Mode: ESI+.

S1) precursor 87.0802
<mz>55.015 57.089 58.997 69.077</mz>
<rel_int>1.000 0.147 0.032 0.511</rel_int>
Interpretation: Best ion formula, uncertain: C5H11O+. This scan alone may not settle the call. Some main peaks are unassigned, so the spectrum may be mixed. RT 13.8 min.

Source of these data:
Mass spectrometer: LTQ Orbitrap Velos (Thermo Scientific)
Preparation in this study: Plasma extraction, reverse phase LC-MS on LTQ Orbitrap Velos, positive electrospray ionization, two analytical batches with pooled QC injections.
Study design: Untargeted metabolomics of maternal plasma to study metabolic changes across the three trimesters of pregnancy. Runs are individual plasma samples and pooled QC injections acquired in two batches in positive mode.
Run type: pooled QC
Study: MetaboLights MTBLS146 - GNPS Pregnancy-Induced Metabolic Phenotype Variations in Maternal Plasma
